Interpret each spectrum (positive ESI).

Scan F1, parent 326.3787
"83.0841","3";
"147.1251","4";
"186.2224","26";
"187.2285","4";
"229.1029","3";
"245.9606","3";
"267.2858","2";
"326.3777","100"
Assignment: Ion formula C22H48N+; adduct and structure open. A better scan would help confirm this. Observed at 722 s.

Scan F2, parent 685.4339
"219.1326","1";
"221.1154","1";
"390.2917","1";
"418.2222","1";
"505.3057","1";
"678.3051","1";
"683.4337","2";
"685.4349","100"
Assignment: Ion formula C42H63NaO4P+; adduct and structure open. This ion alone may not settle the call. Observed at 721 s.

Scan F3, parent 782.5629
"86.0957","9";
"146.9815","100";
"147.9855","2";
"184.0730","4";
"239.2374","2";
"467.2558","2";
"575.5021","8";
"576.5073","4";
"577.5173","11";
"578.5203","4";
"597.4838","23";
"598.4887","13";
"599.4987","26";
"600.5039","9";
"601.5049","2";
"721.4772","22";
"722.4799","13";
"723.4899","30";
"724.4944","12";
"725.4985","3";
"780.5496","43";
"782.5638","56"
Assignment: C42H82NNaO8P+; most likely C42H82NO8P as [M+Na]+. No structure assigned. Likely class: Glycerophospholipids. (p = 0.90). Observed at 755 s.
Annotated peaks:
  86.0957 C5H12N+
  146.9815 C2H5NaO4P+
  599.4987 C37H68NaO4+
  723.4899 C39H73NaO8P+ (C3H9N lost)
  782.5638 C42H82NNaO8P+ precursor

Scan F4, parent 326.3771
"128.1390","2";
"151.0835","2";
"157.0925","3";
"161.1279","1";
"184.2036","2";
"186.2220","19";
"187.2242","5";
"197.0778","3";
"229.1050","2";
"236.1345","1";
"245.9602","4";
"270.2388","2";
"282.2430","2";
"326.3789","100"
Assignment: [M]+ of C22H48N; probably Didecyl-dimethylammonium, CCCCCCCCCC[N+](C)(C)CCCCCCCCCC or a near isomer. Likely class: Organonitrogen compounds. A better scan would help confirm this. (p = 0.82). Observed at 731 s.
Structure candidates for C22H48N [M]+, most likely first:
  0.27 Didecyl-dimethylammonium, CCCCCCCCCC[N+](C)(C)CCCCCCCCCC
  0.73 none of these
Annotated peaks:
  186.2220 C12H28N+
  326.3789 C22H48N+ precursor

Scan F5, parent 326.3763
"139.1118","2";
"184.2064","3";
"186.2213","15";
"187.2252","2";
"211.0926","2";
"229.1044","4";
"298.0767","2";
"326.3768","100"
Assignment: [M]+ of C22H48N; a weak lead is Didecyl-dimethylammonium, CCCCCCCCCC[N+](C)(C)CCCCCCCCCC or something close to it. Likely class: Organonitrogen compounds. A better scan would help confirm this. (p = 0.51). Observed at 729 s.
Structure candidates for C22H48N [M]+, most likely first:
  0.51 Didecyl-dimethylammonium, CCCCCCCCCC[N+](C)(C)CCCCCCCCCC
  0.49 none of these
Annotated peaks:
  184.2064 C12H26N+
  186.2213 C12H28N+
  326.3768 C22H48N+ precursor

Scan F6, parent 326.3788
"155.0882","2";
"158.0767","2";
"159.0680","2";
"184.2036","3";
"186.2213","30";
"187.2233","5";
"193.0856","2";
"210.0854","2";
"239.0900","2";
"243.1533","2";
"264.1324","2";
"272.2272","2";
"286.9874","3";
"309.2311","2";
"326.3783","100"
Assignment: [M]+ of C22H48N; a weak lead is Didecyl-dimethylammonium, CCCCCCCCCC[N+](C)(C)CCCCCCCCCC or something close to it. Likely class: Organonitrogen compounds. (p = 0.58). Observed at 704 s.
Structure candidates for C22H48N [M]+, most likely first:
  0.34 Didecyl-dimethylammonium, CCCCCCCCCC[N+](C)(C)CCCCCCCCCC
  0.66 none of these
Annotated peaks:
  186.2213 C12H28N+
  326.3783 C22H48N+ precursor

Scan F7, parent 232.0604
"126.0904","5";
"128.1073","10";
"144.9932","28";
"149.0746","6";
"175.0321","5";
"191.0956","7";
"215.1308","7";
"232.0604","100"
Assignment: Likely 3[N-Morpholino]propane sulfonic acid, O=S(=O)(O)CCCN1CCOCC1 (C7H15NO4S, [M+Na]+). A better scan would help confirm this. (p = 0.86). Observed at 754 s.
Structure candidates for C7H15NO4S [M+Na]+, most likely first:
  0.86 3[N-Morpholino]propane sulfonic acid, O=S(=O)(O)CCCN1CCOCC1
  0.14 none of these
Annotated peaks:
  126.0904 C7H12NO+
  128.1073 C7H14NO+ (piece *CCCN1CCOCC1)
  144.9932 C3H6NaO3S+ (C4H9NO lost)
  232.0604 C7H15NNaO4S+ precursor

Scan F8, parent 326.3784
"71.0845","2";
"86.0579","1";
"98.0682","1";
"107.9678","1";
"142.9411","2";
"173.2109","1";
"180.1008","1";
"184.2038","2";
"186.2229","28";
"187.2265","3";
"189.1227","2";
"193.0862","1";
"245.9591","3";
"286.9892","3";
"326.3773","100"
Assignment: Ion formula C22H48N+; adduct and structure open. A better scan would help confirm this. Observed at 748 s.

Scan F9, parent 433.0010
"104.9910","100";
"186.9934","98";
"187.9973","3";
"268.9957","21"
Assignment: Reads as salt cluster ion (C10H15O10Na6+). (p = 0.68). Observed at 762 s.

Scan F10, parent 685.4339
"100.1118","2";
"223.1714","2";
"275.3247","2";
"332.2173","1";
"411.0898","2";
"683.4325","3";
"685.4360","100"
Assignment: Ion formula C42H63NaO4P+; adduct and structure open. This ion alone may not settle the call. Observed at 719 s.

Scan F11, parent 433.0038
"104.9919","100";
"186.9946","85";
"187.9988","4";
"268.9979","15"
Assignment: Reads as salt cluster ion (C10H15O10Na6+). (p = 0.87). Observed at 764 s.

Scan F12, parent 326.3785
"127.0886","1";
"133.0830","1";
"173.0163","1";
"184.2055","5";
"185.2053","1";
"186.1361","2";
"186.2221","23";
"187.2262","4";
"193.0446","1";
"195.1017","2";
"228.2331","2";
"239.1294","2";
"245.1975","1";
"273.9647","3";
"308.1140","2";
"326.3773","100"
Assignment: [M]+ of C22H48N; probably Didecyl-dimethylammonium, CCCCCCCCCC[N+](C)(C)CCCCCCCCCC or a near isomer. Likely class: Organonitrogen compounds. (p = 0.82). Observed at 697 s.
Structure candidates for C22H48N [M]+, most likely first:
  0.45 Didecyl-dimethylammonium, CCCCCCCCCC[N+](C)(C)CCCCCCCCCC
  0.04 decyl-dimethyl-(8-methylnonyl)azanium, CCCCCCCCCC[N+](C)(C)CCCCCCCC(C)C
  0.51 none of these
Annotated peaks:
  184.2055 C12H26N+
  186.2221 C12H28N+
  326.3773 C22H48N+ precursor

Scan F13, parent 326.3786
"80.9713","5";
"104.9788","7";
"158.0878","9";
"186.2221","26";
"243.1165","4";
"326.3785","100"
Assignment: [M]+ of C22H48N; a weak lead is Didecyl-dimethylammonium, CCCCCCCCCC[N+](C)(C)CCCCCCCCCC or something close to it. Likely class: Organonitrogen compounds. (p = 0.58). Observed at 724 s.
Structure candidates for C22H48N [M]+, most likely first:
  0.58 Didecyl-dimethylammonium, CCCCCCCCCC[N+](C)(C)CCCCCCCCCC
  0.42 none of these
Annotated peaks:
  186.2221 C12H28N+
  326.3785 C22H48N+ precursor

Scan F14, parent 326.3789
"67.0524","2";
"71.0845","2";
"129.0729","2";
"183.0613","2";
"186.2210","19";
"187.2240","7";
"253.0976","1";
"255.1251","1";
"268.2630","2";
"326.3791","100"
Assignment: [M]+ of C22H48N; a weak lead is Didecyl-dimethylammonium, CCCCCCCCCC[N+](C)(C)CCCCCCCCCC or something close to it. Likely class: Organonitrogen compounds. A better scan would help confirm this. (p = 0.58). Observed at 696 s.
Structure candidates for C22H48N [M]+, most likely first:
  0.58 Didecyl-dimethylammonium, CCCCCCCCCC[N+](C)(C)CCCCCCCCCC
  0.42 none of these
Annotated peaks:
  71.0845 C5H11+
  186.2210 C12H28N+
  326.3791 C22H48N+ precursor

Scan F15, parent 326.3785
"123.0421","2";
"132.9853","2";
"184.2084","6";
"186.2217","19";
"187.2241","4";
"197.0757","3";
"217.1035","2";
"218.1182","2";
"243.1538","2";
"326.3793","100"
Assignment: [M]+ of C22H48N; a weak lead is Didecyl-dimethylammonium, CCCCCCCCCC[N+](C)(C)CCCCCCCCCC or something close to it. Likely class: Organonitrogen compounds. (p = 0.62). Observed at 732 s.
Structure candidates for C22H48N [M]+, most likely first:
  0.62 Didecyl-dimethylammonium, CCCCCCCCCC[N+](C)(C)CCCCCCCCCC
  0.05 decyl-dimethyl-(8-methylnonyl)azanium, CCCCCCCCCC[N+](C)(C)CCCCCCCC(C)C
  0.33 none of these
Annotated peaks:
  186.2217 C12H28N+
  326.3793 C22H48N+ precursor

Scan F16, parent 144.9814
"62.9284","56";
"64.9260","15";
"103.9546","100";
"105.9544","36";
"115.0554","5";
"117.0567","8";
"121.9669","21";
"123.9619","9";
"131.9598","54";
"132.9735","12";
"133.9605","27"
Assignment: Reads as inorganic or metal-containing ion. (p = 0.80). Observed at 700 s.

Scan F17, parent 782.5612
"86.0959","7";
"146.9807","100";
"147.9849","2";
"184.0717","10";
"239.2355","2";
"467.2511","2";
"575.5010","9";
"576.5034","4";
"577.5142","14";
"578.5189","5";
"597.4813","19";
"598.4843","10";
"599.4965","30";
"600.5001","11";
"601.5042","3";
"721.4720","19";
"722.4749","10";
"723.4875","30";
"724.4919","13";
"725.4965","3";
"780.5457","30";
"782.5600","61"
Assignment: Precursor loses C3H9N to 723.4875. Formula: undetermined. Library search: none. Observed at 760 s.

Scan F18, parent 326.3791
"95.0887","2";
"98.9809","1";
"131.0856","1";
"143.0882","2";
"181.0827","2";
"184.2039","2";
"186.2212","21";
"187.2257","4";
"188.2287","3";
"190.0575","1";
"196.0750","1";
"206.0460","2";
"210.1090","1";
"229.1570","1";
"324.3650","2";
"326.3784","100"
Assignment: [M]+ of C22H48N; a weak lead is Didecyl-dimethylammonium, CCCCCCCCCC[N+](C)(C)CCCCCCCCCC or something close to it. Likely class: Organonitrogen compounds. A better scan would help confirm this. (p = 0.58). Observed at 706 s.
Structure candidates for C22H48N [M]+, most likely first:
  0.58 Didecyl-dimethylammonium, CCCCCCCCCC[N+](C)(C)CCCCCCCCCC
  0.42 none of these
Annotated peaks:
  186.2212 C12H28N+
  326.3784 C22H48N+ precursor

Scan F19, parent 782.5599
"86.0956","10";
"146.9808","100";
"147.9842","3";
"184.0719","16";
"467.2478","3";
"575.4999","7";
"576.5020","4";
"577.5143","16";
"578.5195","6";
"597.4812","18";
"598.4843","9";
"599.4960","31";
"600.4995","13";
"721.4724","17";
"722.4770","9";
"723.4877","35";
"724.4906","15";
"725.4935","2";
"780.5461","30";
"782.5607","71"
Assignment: A weak lead: PC 34:2, C42H80NO8P, [M+Na]+. The selected precursor is its M+2 isotope peak. (p = 0.52). Observed at 762 s.

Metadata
Mass spectrometer: impact
Preparation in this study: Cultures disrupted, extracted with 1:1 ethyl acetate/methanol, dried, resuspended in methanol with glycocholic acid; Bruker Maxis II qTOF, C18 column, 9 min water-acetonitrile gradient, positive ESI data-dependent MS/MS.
Time: 72 h
Setting: static 24-well plate, 37 C
Medium: Winstanley artificial sputum medium
Run type: medium control
Title: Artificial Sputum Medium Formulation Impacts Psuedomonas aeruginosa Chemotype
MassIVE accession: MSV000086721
